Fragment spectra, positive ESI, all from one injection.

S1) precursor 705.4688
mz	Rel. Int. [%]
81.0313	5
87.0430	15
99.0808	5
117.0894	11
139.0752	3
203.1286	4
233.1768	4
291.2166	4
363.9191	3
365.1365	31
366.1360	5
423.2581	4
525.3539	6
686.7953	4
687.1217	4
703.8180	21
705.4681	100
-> Low-mass fragments fit 99.0808 C6H11O+, 87.0430 C4H7O2+. RT 10.5 min.

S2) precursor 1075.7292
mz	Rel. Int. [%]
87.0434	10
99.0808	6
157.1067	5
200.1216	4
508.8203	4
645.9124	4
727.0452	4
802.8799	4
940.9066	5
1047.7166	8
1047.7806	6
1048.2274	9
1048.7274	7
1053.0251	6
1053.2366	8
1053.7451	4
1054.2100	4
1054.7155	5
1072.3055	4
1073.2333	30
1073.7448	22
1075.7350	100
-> Low-mass fragments fit 99.0808 C6H11O+, 87.0434 C4H7O2+. RT 10.7 min.

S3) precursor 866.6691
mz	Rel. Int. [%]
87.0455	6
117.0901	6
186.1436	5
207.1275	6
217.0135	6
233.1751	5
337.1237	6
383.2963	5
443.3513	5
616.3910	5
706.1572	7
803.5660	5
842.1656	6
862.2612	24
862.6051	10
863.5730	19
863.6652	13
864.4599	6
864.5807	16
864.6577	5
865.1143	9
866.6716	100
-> Tentative composition C48H93NNaO10+. Another ion of the same compound would help confirm this. RT 10.6 min.

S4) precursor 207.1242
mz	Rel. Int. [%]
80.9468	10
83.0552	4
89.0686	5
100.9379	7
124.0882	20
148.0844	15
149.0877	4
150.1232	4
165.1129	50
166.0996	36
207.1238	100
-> Composition C10H15N4O+; not identified further. A better scan would help confirm this. RT 10.9 min.

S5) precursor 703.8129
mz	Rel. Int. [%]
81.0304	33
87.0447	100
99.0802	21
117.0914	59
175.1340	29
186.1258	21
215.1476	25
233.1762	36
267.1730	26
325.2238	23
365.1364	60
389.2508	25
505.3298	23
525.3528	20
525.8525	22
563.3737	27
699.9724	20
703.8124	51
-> Low-mass fragments fit 117.0914 C6H13O2+, 87.0447 C4H7O2+. RT 10.5 min.

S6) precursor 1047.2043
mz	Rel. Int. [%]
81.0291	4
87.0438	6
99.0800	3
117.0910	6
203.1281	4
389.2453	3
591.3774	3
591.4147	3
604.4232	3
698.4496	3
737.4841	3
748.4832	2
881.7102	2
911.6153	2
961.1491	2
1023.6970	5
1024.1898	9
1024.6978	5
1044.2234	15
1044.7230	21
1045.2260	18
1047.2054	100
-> Low-mass fragments fit 117.0910 C6H13O2+, 87.0438 C4H7O2+. RT 10.4 min.

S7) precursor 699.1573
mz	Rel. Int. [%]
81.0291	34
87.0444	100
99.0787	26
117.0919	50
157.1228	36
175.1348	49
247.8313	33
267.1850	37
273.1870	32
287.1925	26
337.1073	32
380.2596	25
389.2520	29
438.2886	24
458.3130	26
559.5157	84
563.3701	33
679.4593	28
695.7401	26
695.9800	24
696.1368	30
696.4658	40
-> Low-mass fragments fit 157.1228 C9H17O2+, 87.0444 C4H7O2+. RT 10.5 min.

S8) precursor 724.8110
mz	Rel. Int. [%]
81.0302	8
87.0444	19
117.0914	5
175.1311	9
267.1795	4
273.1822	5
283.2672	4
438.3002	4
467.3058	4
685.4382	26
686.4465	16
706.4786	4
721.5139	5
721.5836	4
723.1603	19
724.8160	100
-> Low-mass fragments fit 117.0914 C6H13O2+, 87.0444 C4H7O2+. RT 10.7 min.

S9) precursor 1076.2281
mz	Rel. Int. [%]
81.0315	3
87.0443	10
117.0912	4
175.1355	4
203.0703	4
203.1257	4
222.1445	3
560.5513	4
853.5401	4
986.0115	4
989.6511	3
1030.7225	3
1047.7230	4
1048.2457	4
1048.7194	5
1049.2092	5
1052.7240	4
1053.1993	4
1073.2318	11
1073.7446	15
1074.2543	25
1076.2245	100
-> Low-mass fragments fit 117.0912 C6H13O2+, 87.0443 C4H7O2+. RT 10.7 min.

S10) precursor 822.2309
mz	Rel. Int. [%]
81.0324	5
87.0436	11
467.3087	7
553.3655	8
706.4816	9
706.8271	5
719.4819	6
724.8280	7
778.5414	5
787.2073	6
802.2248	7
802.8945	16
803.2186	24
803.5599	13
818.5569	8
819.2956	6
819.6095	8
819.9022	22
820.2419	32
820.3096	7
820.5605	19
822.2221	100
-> Mass differences fit HF to 802.2248. Low-mass fragments fit 87.0436 C4H7O2+. RT 10.6 min.

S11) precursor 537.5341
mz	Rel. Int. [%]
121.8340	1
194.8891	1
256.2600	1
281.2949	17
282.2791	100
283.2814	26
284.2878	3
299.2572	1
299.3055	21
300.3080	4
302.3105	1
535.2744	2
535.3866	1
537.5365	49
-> Tentatively N-[2-(hexadecanoylamino)ethyl]hexadecanamide, CCCCCCCCCCCCCCCC(=O)NCCNC(=O)CCCCCCCCCCCCCCC or a related isomer (C34H68N2O2, [M+H]+). RT 10.4 min.
Structure candidates for C34H68N2O2 [M+H]+, most likely first: N-[2-(hexadecanoylamino)ethyl]hexadecanamide, CCCCCCCCCCCCCCCC(=O)NCCNC(=O)CCCCCCCCCCCCCCC, p=0.68 | none of these, p=0.32

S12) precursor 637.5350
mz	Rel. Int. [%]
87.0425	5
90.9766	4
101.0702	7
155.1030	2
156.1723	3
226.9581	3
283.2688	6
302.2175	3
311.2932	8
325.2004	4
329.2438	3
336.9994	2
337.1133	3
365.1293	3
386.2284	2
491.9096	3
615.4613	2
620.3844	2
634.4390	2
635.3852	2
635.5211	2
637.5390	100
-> Reads as inorganic or metal-containing ion. A better scan would help confirm this. RT 10.9 min.

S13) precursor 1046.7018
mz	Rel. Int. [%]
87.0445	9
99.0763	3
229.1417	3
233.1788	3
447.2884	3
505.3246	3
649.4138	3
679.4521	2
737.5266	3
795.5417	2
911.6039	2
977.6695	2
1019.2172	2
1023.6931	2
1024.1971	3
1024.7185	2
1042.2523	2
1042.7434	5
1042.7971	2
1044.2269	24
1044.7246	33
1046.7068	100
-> Low-mass fragments fit 87.0445 C4H7O2+. RT 10.5 min.

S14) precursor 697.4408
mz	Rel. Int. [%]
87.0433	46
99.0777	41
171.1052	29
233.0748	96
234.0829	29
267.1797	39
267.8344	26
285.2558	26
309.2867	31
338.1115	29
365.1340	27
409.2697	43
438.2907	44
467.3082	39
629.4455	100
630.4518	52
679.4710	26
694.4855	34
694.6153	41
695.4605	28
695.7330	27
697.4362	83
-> Low-mass fragments fit 87.0433 C4H7O2+. RT 10.8 min.

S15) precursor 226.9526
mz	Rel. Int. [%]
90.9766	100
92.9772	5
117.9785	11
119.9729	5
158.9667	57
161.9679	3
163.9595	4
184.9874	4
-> Reads as inorganic or metal-containing ion. RT 10.7 min.

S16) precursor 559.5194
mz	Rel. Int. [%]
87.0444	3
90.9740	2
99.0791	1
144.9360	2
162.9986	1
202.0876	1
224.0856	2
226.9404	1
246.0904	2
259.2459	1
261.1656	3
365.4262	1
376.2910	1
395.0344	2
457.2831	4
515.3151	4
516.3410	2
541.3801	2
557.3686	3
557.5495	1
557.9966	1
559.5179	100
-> Composition C34H68N2NaO2+; not identified further. Another ion of the same compound would help confirm this. RT 10.4 min.

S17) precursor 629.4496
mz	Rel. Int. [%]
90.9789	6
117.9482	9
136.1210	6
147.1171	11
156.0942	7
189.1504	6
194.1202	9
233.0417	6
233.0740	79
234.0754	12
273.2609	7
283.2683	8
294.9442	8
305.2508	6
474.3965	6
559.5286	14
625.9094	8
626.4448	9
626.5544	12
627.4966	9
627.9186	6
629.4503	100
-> Tentative composition C37H61N2O6+. A better scan would help confirm this. RT 10.7 min.

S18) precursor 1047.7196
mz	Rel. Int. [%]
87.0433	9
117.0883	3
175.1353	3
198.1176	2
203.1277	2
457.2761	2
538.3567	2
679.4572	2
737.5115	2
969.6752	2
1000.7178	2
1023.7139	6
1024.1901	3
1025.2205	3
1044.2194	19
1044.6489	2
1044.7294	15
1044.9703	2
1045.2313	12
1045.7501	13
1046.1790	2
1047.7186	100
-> Mass differences fit C6H6 to 969.6752. Low-mass fragments fit 87.0433 C4H7O2+. RT 10.5 min.

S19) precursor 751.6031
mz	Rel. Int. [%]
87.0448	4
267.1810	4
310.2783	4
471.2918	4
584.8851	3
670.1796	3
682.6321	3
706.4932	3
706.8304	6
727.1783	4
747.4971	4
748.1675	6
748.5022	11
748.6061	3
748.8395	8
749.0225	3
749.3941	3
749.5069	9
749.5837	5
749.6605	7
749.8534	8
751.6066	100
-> Low-mass fragments fit 87.0448 C4H7O2+. RT 10.7 min.

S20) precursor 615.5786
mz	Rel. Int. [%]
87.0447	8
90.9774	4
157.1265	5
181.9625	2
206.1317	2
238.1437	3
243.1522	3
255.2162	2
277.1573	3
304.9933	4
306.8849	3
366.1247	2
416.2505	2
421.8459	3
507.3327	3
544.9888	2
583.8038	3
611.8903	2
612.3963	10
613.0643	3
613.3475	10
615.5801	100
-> Tentative composition C38H76N2NaO2+. Another ion of the same compound would help confirm this. RT 10.8 min.

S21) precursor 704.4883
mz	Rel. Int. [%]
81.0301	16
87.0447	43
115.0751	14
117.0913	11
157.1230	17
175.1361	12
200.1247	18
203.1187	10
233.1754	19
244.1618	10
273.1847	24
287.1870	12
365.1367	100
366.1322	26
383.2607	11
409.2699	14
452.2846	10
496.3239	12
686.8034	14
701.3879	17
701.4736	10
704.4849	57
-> Low-mass fragments fit 157.1230 C9H17O2+, 117.0913 C6H13O2+, 87.0447 C4H7O2+. RT 10.4 min.

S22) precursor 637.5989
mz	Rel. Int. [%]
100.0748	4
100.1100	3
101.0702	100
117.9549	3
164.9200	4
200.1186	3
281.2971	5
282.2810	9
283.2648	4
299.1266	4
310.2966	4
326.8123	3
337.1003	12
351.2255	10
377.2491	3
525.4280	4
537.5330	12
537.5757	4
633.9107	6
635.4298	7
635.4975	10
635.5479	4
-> Reads as inorganic or metal-containing ion. A better scan would help confirm this. RT 10.5 min.

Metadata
Species: Homo sapiens
Mass spectrometer: maXis
Material: feces
Title: Danone fermentation study
